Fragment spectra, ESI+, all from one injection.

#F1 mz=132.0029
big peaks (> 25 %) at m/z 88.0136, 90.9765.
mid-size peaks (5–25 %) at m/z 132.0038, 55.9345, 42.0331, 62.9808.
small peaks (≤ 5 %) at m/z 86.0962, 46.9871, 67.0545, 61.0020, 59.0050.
Likely inorganic or metal-containing ion. This scan alone may not settle the call. Confidence 0.78. RT = 150 s

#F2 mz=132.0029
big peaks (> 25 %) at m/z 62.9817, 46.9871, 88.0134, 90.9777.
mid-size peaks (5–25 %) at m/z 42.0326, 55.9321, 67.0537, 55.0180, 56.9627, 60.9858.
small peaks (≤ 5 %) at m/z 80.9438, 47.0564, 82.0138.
Likely inorganic or metal-containing ion. Confidence 0.80. RT = 150 s

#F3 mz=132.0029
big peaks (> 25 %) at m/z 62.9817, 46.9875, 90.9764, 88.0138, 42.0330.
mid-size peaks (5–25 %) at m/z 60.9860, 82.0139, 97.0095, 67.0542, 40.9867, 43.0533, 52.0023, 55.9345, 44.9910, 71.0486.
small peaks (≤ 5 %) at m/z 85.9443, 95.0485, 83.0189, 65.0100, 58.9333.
Likely inorganic or metal-containing ion. Confidence 0.80. RT = 148 s

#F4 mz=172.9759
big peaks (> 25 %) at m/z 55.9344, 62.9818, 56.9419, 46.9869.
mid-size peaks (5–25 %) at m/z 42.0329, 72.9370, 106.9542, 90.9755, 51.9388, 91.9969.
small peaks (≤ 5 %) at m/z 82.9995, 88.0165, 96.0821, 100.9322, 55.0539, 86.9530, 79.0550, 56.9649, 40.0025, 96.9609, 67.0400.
Likely inorganic or metal-containing ion. Confidence 0.80. RT = 146 s

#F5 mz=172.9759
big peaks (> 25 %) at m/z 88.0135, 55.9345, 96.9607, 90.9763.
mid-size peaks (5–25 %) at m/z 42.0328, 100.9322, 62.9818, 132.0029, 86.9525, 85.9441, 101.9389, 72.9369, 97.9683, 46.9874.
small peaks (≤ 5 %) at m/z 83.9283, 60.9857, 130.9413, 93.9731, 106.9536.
Likely inorganic or metal-containing ion. Confidence 0.80. RT = 149 s

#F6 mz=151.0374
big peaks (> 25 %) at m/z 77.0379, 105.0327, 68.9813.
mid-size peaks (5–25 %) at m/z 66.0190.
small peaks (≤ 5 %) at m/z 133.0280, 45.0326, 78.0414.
C8H7O3+; most likely C8H6O3 as [M+H]+. No structure assigned. Confidence 0.88. RT = 147 s.
Ranked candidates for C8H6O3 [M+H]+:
Benzoylformic acid, O=C(O)C(=O)c1ccccc1 0.15
none of these 0.85

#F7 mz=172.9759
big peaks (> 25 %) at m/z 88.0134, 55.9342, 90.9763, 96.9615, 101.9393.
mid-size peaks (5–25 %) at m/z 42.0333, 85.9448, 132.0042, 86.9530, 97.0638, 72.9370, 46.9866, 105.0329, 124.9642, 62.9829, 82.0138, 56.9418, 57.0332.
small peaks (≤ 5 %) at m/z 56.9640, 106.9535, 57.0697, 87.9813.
Likely inorganic or metal-containing ion. Confidence 0.80. RT = 146 s

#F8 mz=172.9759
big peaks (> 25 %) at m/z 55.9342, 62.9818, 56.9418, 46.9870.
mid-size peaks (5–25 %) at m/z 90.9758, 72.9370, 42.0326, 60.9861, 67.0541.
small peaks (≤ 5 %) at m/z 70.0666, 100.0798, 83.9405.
Likely inorganic or metal-containing ion. Confidence 0.80. RT = 149 s

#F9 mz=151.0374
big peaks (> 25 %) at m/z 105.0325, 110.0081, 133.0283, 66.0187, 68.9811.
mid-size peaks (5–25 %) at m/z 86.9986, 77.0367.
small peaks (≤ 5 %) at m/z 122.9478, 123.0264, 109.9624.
Composition C8H7O3+; not identified further. Some main peaks are unassigned, so the spectrum may be mixed. RT = 149 s

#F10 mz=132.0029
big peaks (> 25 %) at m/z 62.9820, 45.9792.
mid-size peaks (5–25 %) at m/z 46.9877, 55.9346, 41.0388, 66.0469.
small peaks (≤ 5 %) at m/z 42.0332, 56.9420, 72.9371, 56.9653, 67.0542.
Likely inorganic or metal-containing ion. Confidence 0.80. RT = 148 s

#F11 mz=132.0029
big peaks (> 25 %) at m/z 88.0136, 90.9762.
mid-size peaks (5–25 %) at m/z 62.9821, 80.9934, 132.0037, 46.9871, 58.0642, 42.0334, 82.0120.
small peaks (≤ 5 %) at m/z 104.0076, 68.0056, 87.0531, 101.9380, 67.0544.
Likely inorganic or metal-containing ion. This scan alone may not settle the call. Confidence 0.78. RT = 148 s

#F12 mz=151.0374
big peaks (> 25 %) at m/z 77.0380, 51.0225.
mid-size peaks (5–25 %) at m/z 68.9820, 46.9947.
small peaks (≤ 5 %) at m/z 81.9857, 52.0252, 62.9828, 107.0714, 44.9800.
Ion formula probably C8H7O3+. Confidence 0.54. RT = 147 s.
Ranked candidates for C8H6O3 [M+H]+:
2-carboxybenzaldehyde, O=Cc1ccccc1C(=O)O 0.11
none of these 0.89

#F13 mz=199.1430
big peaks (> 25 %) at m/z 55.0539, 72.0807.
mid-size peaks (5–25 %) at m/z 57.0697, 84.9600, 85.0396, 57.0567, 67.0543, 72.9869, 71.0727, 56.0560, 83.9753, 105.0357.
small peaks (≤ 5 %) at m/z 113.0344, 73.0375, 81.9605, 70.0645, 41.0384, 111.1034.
C10H19N2O2+; most likely C10H18N2O2 as [M+H]+. No structure assigned. Confidence 0.84. RT = 147 s.
Ranked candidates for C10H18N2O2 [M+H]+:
3,6-Diisopropylpiperazine-2,5-dione, CC(C)C1NC(=O)C(C(C)C)NC1=O 0.06
3-propan-2-yl-6-propylpiperazine-2,5-dione, CCCC1NC(=O)C(C(C)C)NC1=O 0.06
none of these 0.88

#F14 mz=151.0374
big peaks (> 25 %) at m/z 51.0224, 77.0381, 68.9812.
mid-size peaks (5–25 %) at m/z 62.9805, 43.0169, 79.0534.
Ion formula probably C8H7O3+. Confidence 0.54. RT = 149 s.
Ranked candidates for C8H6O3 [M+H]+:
2-carboxybenzaldehyde, O=Cc1ccccc1C(=O)O 0.11
none of these 0.89

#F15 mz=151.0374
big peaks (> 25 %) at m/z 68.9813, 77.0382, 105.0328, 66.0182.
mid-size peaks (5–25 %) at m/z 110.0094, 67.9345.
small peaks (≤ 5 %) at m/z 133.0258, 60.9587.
Ion formula probably C8H7O3+. This scan alone may not settle the call. Some main peaks are unassigned, so the spectrum may be mixed. RT = 149 s

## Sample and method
Source: Phaeobacter piscinae
Mass spectrometer: 6540 Q-TOF LC/MS
Study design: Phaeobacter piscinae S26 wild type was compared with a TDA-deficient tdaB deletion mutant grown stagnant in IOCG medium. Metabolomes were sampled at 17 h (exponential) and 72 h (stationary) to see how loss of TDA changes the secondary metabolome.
Sample metadata: strain: S26; time: 72 h; genotype: wild type; genome: PRJNA266107
Data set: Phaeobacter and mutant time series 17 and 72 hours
